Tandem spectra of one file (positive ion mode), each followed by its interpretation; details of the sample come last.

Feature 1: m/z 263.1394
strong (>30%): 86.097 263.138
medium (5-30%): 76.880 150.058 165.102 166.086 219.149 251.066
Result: Precursor loses CO2 to 219.149. Low-mass fragments fit 166.086 C9H12NO2+, 165.102 C9H13N2O+, 86.097 C5H12N+. Formula candidates: C14H19N2O3+ (score 0.36, explains 67%). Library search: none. Eluted at 62 s.

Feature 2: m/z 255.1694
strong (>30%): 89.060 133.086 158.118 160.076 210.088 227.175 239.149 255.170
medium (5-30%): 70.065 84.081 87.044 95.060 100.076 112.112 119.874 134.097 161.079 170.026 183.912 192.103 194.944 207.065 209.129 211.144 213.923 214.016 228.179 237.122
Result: Best ion formula, uncertain: C13H23N2O3+. Eluted at 64 s.
Peaks: m/z 255.170 C13H23N2O3+ precursor; m/z 227.175 C12H23N2O2+ loss of CO; m/z 211.144 C11H19N2O2+ loss of C2H4O; m/z 209.129 C11H17N2O2+ loss of C2H6O; m/z 192.103 C11H14NO2+ loss of C2H9NO; m/z 160.076 C10H10NO+ loss of C3H13NO2; m/z 158.118 C8H16NO2+ loss of C5H7NO; m/z 134.097 C9H12N+; m/z 112.112 C7H14N+; m/z 100.076 C5H10NO+; m/z 95.060 C5H7N2+; m/z 87.044 C4H7O2+; m/z 84.081 C5H10N+; m/z 70.065 C4H8N+

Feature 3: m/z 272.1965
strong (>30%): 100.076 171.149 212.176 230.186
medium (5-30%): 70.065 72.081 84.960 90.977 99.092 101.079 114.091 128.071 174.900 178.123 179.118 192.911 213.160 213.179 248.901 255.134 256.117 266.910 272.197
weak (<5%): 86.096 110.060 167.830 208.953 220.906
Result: Tentatively N-[4-[3-acetamidopropyl(acetyl)amino]butyl]acetamide, CC(=O)NCCCCN(CCCNC(C)=O)C(C)=O (C13H25N3O3, [M+H]+). Likely class: Carboxylic acids and derivatives. Eluted at 65 s.
Candidates for C13H25N3O3 [M+H]+, with the chance of each: N-[4-[3-acetamidopropyl(acetyl)amino]butyl]acetamide, CC(=O)NCCCCN(CCCNC(C)=O)C(C)=O: 0.55; none of these: 0.45
Peaks: m/z 272.197 C13H26N3O3+ precursor; m/z 230.186 C11H24N3O2+ loss of C2H2O; m/z 213.160 C11H21N2O2+ loss of C2H5NO; m/z 212.176 C11H22N3O+ loss of C2H4O2; m/z 179.118 C10H15N2O+ loss of C3H11NO2; m/z 178.123 C11H16NO+ loss of C2H10N2O2; m/z 171.149 C9H19N2O+; m/z 128.071 C6H10NO2+; m/z 114.091 C6H12NO+; m/z 100.076 C5H10NO+; m/z 99.092 C5H11N2+; m/z 86.096 C5H12N+; m/z 72.081 C4H10N+; m/z 70.065 C4H8N+

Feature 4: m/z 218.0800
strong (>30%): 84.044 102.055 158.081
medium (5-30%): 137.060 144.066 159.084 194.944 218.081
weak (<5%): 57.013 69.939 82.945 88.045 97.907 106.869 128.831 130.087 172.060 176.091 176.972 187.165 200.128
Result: Low-mass fragments fit 144.066 C6H10NO3+, 137.060 C8H9O2+, 102.055 C4H8NO2+, 84.044 C4H6NO+. No formula scored well. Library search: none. Eluted at 66 s.

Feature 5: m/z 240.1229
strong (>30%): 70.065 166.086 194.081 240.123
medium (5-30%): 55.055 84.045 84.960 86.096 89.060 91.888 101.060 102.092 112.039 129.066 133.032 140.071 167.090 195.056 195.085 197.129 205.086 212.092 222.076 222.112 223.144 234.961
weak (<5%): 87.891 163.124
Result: Ion C12H18NO4+, likely [M+H]+ of C12H17NO4; structure open. Eluted at 117 s.
Peaks: m/z 240.123 C12H18NO4+ precursor; m/z 222.112 C12H16NO3+ loss of H2O; m/z 212.092 C10H14NO4+ loss of C2H4; m/z 205.086 C12H13O3+ loss of H2O + NH3; m/z 194.081 C10H12NO3+ loss of C2H6O; m/z 166.086 C9H12NO2+ loss of C3H6O2; m/z 140.071 C7H10NO2+; m/z 112.039 C5H6NO2+; m/z 102.092 C5H12NO+; m/z 101.060 C5H9O2+; m/z 89.060 C4H9O2+; m/z 86.096 C5H12N+; m/z 84.045 C4H6NO+; m/z 70.065 C4H8N+; m/z 55.055 C4H7+

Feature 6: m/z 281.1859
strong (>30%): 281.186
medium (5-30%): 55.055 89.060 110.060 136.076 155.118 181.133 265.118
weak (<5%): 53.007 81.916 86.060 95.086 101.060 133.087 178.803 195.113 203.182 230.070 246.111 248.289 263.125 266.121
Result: Best ion formula, uncertain: C15H25N2O3+. This ion alone may not settle the call. Eluted at 125 s.
Peaks: m/z 281.186 C15H25N2O3+ precursor; m/z 195.113 C10H15N2O2+ loss of C5H10O; m/z 181.133 C10H17N2O+; m/z 155.118 C8H15N2O+; m/z 136.076 C8H10NO+; m/z 110.060 C6H8NO+; m/z 101.060 C5H9O2+; m/z 95.086 C7H11+; m/z 86.060 C4H8NO+; m/z 55.055 C4H7+

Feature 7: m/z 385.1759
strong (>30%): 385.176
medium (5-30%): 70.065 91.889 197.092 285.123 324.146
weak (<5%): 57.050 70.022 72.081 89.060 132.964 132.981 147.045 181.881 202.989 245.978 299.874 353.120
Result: Low-mass fragments fit 89.060 C4H9O2+, 72.081 C4H10N+, 70.065 C4H8N+. No formula scored well. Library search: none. Eluted at 135 s.

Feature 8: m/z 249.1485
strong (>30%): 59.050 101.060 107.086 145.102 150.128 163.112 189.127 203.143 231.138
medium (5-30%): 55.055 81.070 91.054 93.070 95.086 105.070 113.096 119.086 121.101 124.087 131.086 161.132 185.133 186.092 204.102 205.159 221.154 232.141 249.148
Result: Composition C15H21O3+; not identified further. Eluted at 170 s.
Peaks: m/z 249.148 C15H21O3+ precursor; m/z 231.138 C15H19O2+ loss of H2O; m/z 221.154 C14H21O2+ loss of CO; m/z 205.159 C14H21O+ loss of CO2; m/z 203.143 C14H19O+ loss of CH2O2; m/z 189.127 C13H17O+ loss of C2H4O2; m/z 185.133 C14H17+ loss of CH2O2 + H2O; m/z 163.112 C11H15O+ loss of C4H6O2; m/z 161.132 C12H17+ loss of C3H4O3; m/z 145.102 C11H13+; m/z 131.086 C10H11+; m/z 121.101 C9H13+; m/z 119.086 C9H11+; m/z 113.096 C7H13O+; m/z 107.086 C8H11+; m/z 105.070 C8H9+; m/z 101.060 C5H9O2+; m/z 95.086 C7H11+; m/z 93.070 C7H9+; m/z 91.054 C7H7+; m/z 81.070 C6H9+; m/z 59.050 C3H7O+; m/z 55.055 C4H7+

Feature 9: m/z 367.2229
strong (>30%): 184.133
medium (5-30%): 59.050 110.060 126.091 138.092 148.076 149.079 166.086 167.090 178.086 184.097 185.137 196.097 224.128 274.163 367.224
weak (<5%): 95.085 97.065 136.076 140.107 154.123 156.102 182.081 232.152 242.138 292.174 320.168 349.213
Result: Best ion formula, uncertain: C19H31N2O5+. This ion alone may not settle the call. Eluted at 204 s.
Peaks: m/z 367.224 C19H31N2O5+ precursor; m/z 349.213 C19H29N2O4+ loss of H2O; m/z 242.138 C12H20NO4+; m/z 224.128 C12H18NO3+; m/z 196.097 C10H14NO3+; m/z 184.133 C10H18NO2+; m/z 184.097 C9H14NO3+; m/z 178.086 C10H12NO2+; m/z 166.086 C9H12NO2+; m/z 154.123 C9H16NO+; m/z 148.076 C9H10NO+; m/z 140.107 C8H14NO+; m/z 138.092 C8H12NO+; m/z 126.091 C7H12NO+; m/z 110.060 C6H8NO+; m/z 59.050 C3H7O+

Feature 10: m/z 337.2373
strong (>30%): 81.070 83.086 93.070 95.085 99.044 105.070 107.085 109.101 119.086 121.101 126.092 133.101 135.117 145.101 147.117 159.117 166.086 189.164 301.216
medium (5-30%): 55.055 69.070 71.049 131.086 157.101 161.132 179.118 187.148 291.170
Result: Ion C20H33O4+, likely [M+H]+ of C20H32O4; structure open. Eluted at 221 s.
Peaks: m/z 301.216 C20H29O2+ loss of 2 H2O; m/z 189.164 C14H21+; m/z 187.148 C14H19+; m/z 161.132 C12H17+; m/z 159.117 C12H15+; m/z 157.101 C12H13+; m/z 147.117 C11H15+; m/z 145.101 C11H13+; m/z 135.117 C10H15+; m/z 133.101 C10H13+; m/z 131.086 C10H11+; m/z 121.101 C9H13+; m/z 119.086 C9H11+; m/z 109.101 C8H13+; m/z 107.085 C8H11+; m/z 105.070 C8H9+; m/z 99.044 C5H7O2+; m/z 95.085 C7H11+; m/z 93.070 C7H9+; m/z 83.086 C6H11+; m/z 81.070 C6H9+; m/z 71.049 C4H7O+; m/z 69.070 C5H9+; m/z 55.055 C4H7+

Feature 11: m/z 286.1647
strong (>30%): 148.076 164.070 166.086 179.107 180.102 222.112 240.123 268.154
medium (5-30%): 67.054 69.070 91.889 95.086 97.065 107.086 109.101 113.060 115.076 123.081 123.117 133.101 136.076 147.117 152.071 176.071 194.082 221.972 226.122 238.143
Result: Ion C14H24NO5+, likely [M+H]+ of C14H23NO5; structure open. Eluted at 231 s.
Peaks: m/z 268.154 C14H22NO4+ loss of H2O; m/z 240.123 C12H18NO4+ loss of C2H6O; m/z 238.143 C13H20NO3+ loss of CH4O2; m/z 222.112 C12H16NO3+ loss of C2H8O2; m/z 180.102 C10H14NO2+; m/z 179.107 C11H15O2+; m/z 166.086 C9H12NO2+; m/z 152.071 C8H10NO2+; m/z 148.076 C9H10NO+; m/z 147.117 C11H15+; m/z 136.076 C8H10NO+; m/z 133.101 C10H13+; m/z 123.117 C9H15+; m/z 123.081 C8H11O+; m/z 115.076 C6H11O2+; m/z 113.060 C6H9O2+; m/z 109.101 C8H13+; m/z 107.086 C8H11+; m/z 97.065 C6H9O+; m/z 95.086 C7H11+; m/z 69.070 C5H9+; m/z 67.054 C5H7+

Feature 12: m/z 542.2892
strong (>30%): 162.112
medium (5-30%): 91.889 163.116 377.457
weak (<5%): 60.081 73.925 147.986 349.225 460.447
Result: Low-mass fragments fit 162.112 C7H16NO3+. Formula candidates: C34H40NO5+ (score 0.10, explains 40%). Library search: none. Eluted at 250 s.

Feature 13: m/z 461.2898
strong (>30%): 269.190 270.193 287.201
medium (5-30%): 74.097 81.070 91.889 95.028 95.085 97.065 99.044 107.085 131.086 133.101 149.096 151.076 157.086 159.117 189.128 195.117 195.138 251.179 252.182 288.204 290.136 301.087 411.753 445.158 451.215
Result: Best ion formula, uncertain: C27H41O6+. Eluted at 264 s.
Peaks: m/z 287.201 C19H27O2+; m/z 269.190 C19H25O+; m/z 251.179 C19H23+; m/z 195.138 C12H19O2+; m/z 195.117 C15H15+; m/z 189.128 C13H17O+; m/z 159.117 C12H15+; m/z 157.086 C8H13O3+; m/z 151.076 C9H11O2+; m/z 149.096 C10H13O+; m/z 133.101 C10H13+; m/z 131.086 C10H11+; m/z 107.085 C8H11+; m/z 99.044 C5H7O2+; m/z 97.065 C6H9O+; m/z 95.085 C7H11+; m/z 81.070 C6H9+

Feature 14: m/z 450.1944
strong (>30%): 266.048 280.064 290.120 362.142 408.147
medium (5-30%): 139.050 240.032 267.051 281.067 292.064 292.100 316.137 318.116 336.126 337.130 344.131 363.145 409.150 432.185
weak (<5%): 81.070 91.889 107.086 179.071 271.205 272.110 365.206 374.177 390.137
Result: Best ion formula, uncertain: C23H32NO6S+. Eluted at 272 s.
Peaks: m/z 432.185 C23H30NO5S+ loss of H2O; m/z 408.147 C20H26NO6S+ loss of C3H6; m/z 390.137 C20H24NO5S+ loss of C3H8O; m/z 362.142 C19H24NO4S+ loss of C4H8O2; m/z 344.131 C19H22NO3S+; m/z 336.126 C17H22NO4S+; m/z 318.116 C17H20NO3S+; m/z 316.137 C18H22NO2S+; m/z 292.100 C15H18NO3S+; m/z 292.064 C14H14NO4S+; m/z 290.120 C16H20NO2S+; m/z 280.064 C13H14NO4S+; m/z 272.110 C16H18NOS+; m/z 271.205 C19H27O+; m/z 266.048 C12H12NO4S+; m/z 240.032 C10H10NO4S+; m/z 179.071 C10H11O3+; m/z 107.086 C8H11+; m/z 81.070 C6H9+

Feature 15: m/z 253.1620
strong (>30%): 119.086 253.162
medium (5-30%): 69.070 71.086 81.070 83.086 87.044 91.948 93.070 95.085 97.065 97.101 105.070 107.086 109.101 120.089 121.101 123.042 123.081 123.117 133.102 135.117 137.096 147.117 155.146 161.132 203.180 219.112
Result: Best ion formula, uncertain: C15H25OS+. Eluted at 283 s.
Peaks: m/z 253.162 C15H25OS+ precursor; m/z 203.180 C15H23+ loss of H2OS; m/z 161.132 C12H17+ loss of C3H8OS; m/z 147.117 C11H15+; m/z 137.096 C9H13O+; m/z 135.117 C10H15+; m/z 133.102 C10H13+; m/z 123.117 C9H15+; m/z 123.081 C8H11O+; m/z 121.101 C9H13+; m/z 119.086 C9H11+; m/z 109.101 C8H13+; m/z 107.086 C8H11+; m/z 105.070 C8H9+; m/z 97.101 C7H13+; m/z 97.065 C6H9O+; m/z 95.085 C7H11+; m/z 93.070 C7H9+; m/z 83.086 C6H11+; m/z 81.070 C6H9+; m/z 71.086 C5H11+; m/z 69.070 C5H9+

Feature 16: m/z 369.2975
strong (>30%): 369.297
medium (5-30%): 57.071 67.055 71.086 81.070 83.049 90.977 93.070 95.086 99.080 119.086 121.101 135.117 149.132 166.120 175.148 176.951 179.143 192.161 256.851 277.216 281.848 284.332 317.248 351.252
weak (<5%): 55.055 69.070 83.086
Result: Low-mass fragments fit 149.132 C11H17+, 135.117 C10H15+, 121.101 C9H13+, 119.086 C9H11+, 99.080 C6H11O+, 95.086 C7H11+, 93.070 C7H9+, 83.086 C6H11+, 83.049 C5H7O+, 81.070 C6H9+, 71.086 C5H11+, 69.070 C5H9+, 67.055 C5H7+, 55.055 C4H7+. No formula scored well. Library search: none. Eluted at 310 s.

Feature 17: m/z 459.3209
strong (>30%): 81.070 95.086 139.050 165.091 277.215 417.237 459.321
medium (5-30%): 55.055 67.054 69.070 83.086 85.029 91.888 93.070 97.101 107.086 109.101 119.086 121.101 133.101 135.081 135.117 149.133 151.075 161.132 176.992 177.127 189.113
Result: Best ion formula, uncertain: C27H43N2O4+. This scan alone may not settle the call. Eluted at 324 s.
Peaks: m/z 459.321 C27H43N2O4+ precursor; m/z 277.215 C18H29O2+; m/z 189.113 C9H17O4+; m/z 177.127 C12H17O+; m/z 165.091 C10H13O2+; m/z 161.132 C12H17+; m/z 151.075 C9H11O2+; m/z 149.133 C11H17+; m/z 139.050 C6H7N2O2+; m/z 135.117 C10H15+; m/z 135.081 C9H11O+; m/z 133.101 C10H13+; m/z 121.101 C9H13+; m/z 119.086 C9H11+; m/z 109.101 C8H13+; m/z 107.086 C8H11+; m/z 97.101 C7H13+; m/z 95.086 C7H11+; m/z 93.070 C7H9+; m/z 85.029 C4H5O2+; m/z 83.086 C6H11+; m/z 81.070 C6H9+; m/z 69.070 C5H9+; m/z 67.054 C5H7+; m/z 55.055 C4H7+

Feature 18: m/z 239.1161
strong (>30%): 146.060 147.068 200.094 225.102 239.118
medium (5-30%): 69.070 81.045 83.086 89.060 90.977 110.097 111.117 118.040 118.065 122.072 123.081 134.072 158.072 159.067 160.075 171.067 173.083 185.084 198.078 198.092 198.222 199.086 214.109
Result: Precursor loses 3 H2O to 185.084. Low-mass fragments fit 173.083 C9H9N4+, 171.067 C9H7N4+, 134.072 C7H8N3+, 123.081 C8H11O+, 118.065 C8H8N+, 118.040 C6H4N3+, 110.097 C7H12N+, 89.060 C4H9O2+, 83.086 C6H11+, 81.045 C4H5N2+, 69.070 C5H9+. No formula scored well. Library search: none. Eluted at 488 s.

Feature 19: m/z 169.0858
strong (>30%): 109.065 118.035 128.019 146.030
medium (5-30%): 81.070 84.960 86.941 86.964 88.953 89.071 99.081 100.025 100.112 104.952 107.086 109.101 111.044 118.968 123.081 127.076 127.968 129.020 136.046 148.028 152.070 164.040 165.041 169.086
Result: Ion C9H13O3+, likely [M+H]+ of C9H12O3; structure open. Some main peaks are unassigned, so the spectrum may be mixed. Eluted at 502 s.

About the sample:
Organism: Homo sapiens
MS platform: Q Exactive
Study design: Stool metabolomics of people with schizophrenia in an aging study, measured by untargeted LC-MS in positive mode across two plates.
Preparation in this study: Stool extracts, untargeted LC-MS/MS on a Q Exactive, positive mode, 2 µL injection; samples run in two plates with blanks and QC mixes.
Material: stool
Method: positive mode, Q Exactive
Clinical group: schizophrenia
Study: Schizophrenia and aging study
Keywords: Metabolomics, Stool, LC/MS
MassIVE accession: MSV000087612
